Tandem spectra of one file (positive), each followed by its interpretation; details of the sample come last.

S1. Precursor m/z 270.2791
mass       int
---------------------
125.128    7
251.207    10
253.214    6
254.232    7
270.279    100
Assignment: Ion formula probably C17H36NO+. This scan alone may not settle the call. Observed at 8.4 min.

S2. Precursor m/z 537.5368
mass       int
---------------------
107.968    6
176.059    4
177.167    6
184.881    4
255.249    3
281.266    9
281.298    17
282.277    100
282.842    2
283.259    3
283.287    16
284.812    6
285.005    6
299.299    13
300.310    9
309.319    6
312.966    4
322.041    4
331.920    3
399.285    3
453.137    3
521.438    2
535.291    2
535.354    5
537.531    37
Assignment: Tentatively N-[2-(hexadecanoylamino)ethyl]hexadecanamide, CCCCCCCCCCCCCCCC(=O)NCCNC(=O)CCCCCCCCCCCCCCC or a related isomer (C34H68N2O2, [M+H]+). Class: Fatty Acyls. This scan alone may not settle the call. (p = 0.63). Observed at 8.4 min.
Fragment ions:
281.298: C18H37N2+
282.277: C18H36NO+
537.531: C34H69N2O2+ precursor
Chance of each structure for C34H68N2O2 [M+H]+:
N-[2-(hexadecanoylamino)ethyl]hexadecanamide, CCCCCCCCCCCCCCCC(=O)NCCNC(=O)CCCCCCCCCCCCCCC, p=63%
not listed, p=37%

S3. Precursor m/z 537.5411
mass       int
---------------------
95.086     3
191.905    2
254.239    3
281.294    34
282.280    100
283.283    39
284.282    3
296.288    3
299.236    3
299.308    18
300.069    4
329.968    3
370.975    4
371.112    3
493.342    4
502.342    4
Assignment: [M+H]+ of C34H68N2O2; probably N-[2-(hexadecanoylamino)ethyl]hexadecanamide, CCCCCCCCCCCCCCCC(=O)NCCNC(=O)CCCCCCCCCCCCCCC or a near isomer. Class: Fatty Acyls. (p = 0.71). Observed at 8.4 min.
Fragment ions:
281.294: C18H37N2+
282.280: C18H36NO+
299.308: C18H39N2O+
Chance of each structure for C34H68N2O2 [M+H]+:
N-[2-(hexadecanoylamino)ethyl]hexadecanamide, CCCCCCCCCCCCCCCC(=O)NCCNC(=O)CCCCCCCCCCCCCCC, p=71%
not listed, p=29%

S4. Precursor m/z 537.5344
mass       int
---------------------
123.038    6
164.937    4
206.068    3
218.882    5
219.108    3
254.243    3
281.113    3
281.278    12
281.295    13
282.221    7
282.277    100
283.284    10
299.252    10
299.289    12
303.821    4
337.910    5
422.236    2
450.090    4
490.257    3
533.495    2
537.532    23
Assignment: Ion formula probably C34H69N2O2+. (p = 0.59). Observed at 8.4 min.
Fragment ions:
281.295: C18H37N2+
282.277: C18H36NO+
537.532: C34H69N2O2+ precursor
Chance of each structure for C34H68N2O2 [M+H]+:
N-[2-(hexadecanoylamino)ethyl]hexadecanamide, CCCCCCCCCCCCCCCC(=O)NCCNC(=O)CCCCCCCCCCCCCCC, p=37%
not listed, p=63%

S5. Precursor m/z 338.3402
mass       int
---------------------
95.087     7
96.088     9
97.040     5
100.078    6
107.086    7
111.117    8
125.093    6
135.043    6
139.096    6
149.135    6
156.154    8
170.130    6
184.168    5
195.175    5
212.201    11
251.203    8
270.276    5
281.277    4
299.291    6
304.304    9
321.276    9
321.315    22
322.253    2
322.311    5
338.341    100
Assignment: Ion C22H44NO+, likely [M+H]+ of C22H43NO; structure open. Observed at 8.5 min.

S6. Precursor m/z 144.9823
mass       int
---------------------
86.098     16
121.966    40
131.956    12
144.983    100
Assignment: Ion formula probably C5H2N2NaS+. This scan alone may not settle the call. Observed at 8.9 min.

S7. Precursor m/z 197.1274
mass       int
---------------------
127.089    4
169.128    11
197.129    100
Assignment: Composition C10H17N2O2+; not identified further. This scan alone may not settle the call. Observed at 8.9 min.

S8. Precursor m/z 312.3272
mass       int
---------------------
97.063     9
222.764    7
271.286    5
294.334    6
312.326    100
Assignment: Ion formula probably C20H42NO+. This scan alone may not settle the call. (p = 0.74). Observed at 8.9 min.
Fragment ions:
97.063: C6H9O+
312.326: C20H42NO+ precursor

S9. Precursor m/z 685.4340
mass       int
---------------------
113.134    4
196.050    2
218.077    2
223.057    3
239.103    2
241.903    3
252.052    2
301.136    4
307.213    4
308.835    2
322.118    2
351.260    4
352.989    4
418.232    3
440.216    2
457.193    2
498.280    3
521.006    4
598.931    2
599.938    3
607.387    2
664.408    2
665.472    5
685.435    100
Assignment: Composition C42H63NaO4P+; not identified further. This ion alone may not settle the call. Observed at 9.0 min.

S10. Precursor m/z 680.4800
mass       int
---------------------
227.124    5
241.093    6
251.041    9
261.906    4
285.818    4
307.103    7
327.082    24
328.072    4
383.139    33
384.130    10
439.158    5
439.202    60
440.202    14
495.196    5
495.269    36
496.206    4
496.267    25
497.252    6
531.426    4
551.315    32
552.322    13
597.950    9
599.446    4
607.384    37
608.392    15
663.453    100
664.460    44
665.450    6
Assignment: [M+NH4]+ of C42H63O4P, probably Tris(2,4-di-tert-butylphenyl)phosphate, CC(C)(C)c1ccc(OP(=O)(Oc2ccc(C(C)(C)C)cc2C(C)(C)C)Oc2ccc(C(C)(C)C)cc2C(C)(C)C)c(C(C)(C)C)c1. Class: Organic phosphoric acids and derivatives. This scan alone may not settle the call. (p = 0.75). Observed at 9.0 min.
Fragment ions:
383.139: C22H24O4P+
439.202: C26H32O4P+
495.269: C30H40O4P+
552.322: C33H47NO4P+
607.384: C38H56O4P+ (C4H11N lost)
608.392: C37H55NO4P+ (C5H12 lost)
663.453: C42H64O4P+ (NH3 lost)
Chance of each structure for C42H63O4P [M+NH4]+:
Tris(2,4-di-tert-butylphenyl)phosphate, CC(C)(C)c1ccc(OP(=O)(Oc2ccc(C(C)(C)C)cc2C(C)(C)C)Oc2ccc(C(C)(C)C)cc2C(C)(C)C)c(C(C)(C)C)c1, p=75%
not listed, p=25%

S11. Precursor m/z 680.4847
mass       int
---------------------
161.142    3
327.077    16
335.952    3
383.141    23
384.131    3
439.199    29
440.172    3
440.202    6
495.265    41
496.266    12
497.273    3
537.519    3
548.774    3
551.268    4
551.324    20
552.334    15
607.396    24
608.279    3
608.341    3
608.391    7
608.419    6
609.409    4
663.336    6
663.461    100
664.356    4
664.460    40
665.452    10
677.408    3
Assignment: Ion formula probably C42H67NO4P+. Class: Organic phosphoric acids and derivatives. (p = 0.86). Observed at 9.1 min.
Fragment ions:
383.141: C22H24O4P+
439.199: C26H32O4P+
495.265: C30H40O4P+
551.324: C34H48O4P+
607.396: C38H56O4P+ (C4H11N lost)
608.391: C37H55NO4P+ (C5H12 lost)
608.419: C38H59NO3P+ (C4H8O lost)
609.409: C38H58O4P+ (C4H9N lost)

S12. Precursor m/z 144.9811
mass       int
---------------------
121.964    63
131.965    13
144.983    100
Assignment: Reads as inorganic or metal-containing ion. (p = 0.80). Observed at 9.1 min.

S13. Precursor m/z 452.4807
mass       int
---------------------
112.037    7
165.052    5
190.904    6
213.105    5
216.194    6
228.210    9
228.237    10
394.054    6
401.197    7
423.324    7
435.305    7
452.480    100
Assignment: Ion formula probably C30H62NO+. This scan alone may not settle the call. Observed at 9.2 min.

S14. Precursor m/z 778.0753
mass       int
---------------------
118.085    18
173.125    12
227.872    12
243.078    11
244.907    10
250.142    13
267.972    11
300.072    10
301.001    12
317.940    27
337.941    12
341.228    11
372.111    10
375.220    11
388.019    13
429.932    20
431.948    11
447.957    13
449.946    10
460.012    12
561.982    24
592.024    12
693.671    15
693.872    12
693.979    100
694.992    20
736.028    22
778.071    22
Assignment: Mass differences fit C3H6 to 736.028. Small ions: 118.085 C5H12NO2+. Observed at 9.2 min.

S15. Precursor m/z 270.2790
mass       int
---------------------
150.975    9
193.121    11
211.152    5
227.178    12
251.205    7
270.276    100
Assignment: Ion formula probably C17H36NO+. This scan alone may not settle the call. Observed at 9.4 min.

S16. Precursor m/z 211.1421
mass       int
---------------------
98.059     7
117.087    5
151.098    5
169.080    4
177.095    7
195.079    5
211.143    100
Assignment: Ion formula probably C11H19N2O2+. This scan alone may not settle the call. Observed at 9.6 min.

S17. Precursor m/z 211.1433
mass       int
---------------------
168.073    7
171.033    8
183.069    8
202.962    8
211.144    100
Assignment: Ion formula probably C11H19N2O2+. Observed at 9.6 min.

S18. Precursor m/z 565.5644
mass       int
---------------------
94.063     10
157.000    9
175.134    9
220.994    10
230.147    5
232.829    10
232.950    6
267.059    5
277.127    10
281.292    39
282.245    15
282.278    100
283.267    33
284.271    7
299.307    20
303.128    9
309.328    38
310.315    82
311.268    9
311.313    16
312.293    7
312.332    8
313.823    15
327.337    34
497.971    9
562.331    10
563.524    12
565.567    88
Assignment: Tentatively N-[2-(hexadecanoylamino)ethyl]octadecanamide, CCCCCCCCCCCCCCCCCC(=O)NCCNC(=O)CCCCCCCCCCCCCCC or a related isomer (C36H72N2O2, [M+H]+). (p = 0.70). Observed at 9.7 min.
Fragment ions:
94.063: C6H8N+
281.292: C18H37N2+
282.245: C17H32NO2+
282.278: C18H36NO+
299.307: C18H39N2O+
309.328: C20H41N2+
311.268: C18H35N2O2+
327.337: C20H43N2O+
565.567: C36H73N2O2+ precursor
Chance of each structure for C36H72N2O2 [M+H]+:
N-[2-(hexadecanoylamino)ethyl]octadecanamide, CCCCCCCCCCCCCCCCCC(=O)NCCNC(=O)CCCCCCCCCCCCCCC, p=70%
not listed, p=30%

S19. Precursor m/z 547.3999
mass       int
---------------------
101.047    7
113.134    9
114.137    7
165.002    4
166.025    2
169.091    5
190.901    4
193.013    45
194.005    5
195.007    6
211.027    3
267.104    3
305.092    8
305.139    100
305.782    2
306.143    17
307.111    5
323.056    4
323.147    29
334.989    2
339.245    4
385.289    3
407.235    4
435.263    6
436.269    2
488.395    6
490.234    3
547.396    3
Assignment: Ion C33H55O6+, likely [M+H]+ of C33H54O6; structure open. (p = 0.93). Observed at 9.8 min.
Fragment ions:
113.134: C8H17+
193.013: C9H5O5+
305.139: C17H21O5+
323.147: C17H23O6+
547.396: C33H55O6+ precursor
Chance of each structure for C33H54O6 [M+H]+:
Tris(2-ethylhexyl)trimellitate, CCCCC(CC)COC(=O)c1ccc(C(=O)OCC(CC)CCCC)c(C(=O)OCC(CC)CCCC)c1, p=30%
trioctyl benzene-1,2,4-tricarboxylate, CCCCCCCCOC(=O)c1ccc(C(=O)OCCCCCCCC)c(C(=O)OCCCCCCCC)c1, p=14%
tris(6-methylheptyl) benzene-1,2,4-tricarboxylate, CC(C)CCCCCOC(=O)c1ccc(C(=O)OCCCCCC(C)C)c(C(=O)OCCCCCC(C)C)c1, p=9%
trioctan-2-yl benzene-1,2,4-tricarboxylate, CCCCCCC(C)OC(=O)c1ccc(C(=O)OC(C)CCCCCC)c(C(=O)OC(C)CCCCCC)c1, p=4%
not listed, p=43%

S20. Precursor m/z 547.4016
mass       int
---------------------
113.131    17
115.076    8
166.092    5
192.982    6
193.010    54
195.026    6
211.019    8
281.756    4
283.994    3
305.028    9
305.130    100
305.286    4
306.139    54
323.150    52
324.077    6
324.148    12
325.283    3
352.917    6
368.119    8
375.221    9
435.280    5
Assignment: Composition C33H55O6+; not identified further. This scan alone may not settle the call. Much of the strong signal is not assigned to this ion. Observed at 9.9 min.

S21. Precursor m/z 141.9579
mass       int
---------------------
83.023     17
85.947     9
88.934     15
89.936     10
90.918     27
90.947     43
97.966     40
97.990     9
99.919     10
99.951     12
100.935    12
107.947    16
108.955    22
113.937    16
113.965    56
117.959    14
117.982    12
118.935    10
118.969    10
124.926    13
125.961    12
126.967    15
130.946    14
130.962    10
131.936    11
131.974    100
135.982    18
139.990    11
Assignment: Reads as inorganic or metal-containing ion. This scan alone may not settle the call. (p = 0.78). Observed at 10.0 min.

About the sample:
Organism or sample type: Staphylococcus pasteuri
Mass spectrometer: maXis
Study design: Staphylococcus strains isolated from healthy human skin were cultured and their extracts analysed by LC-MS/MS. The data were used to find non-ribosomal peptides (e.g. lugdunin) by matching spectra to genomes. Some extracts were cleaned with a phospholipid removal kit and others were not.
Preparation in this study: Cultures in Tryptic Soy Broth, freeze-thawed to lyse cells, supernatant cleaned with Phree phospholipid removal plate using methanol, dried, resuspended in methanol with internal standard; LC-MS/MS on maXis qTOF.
Setting: healthy human skin isolate
Extract: methanol
Material: bacterial culture supernatant extract
Medium: Tryptic Soy Broth
Title: Staphylococcus healthy skin isolates
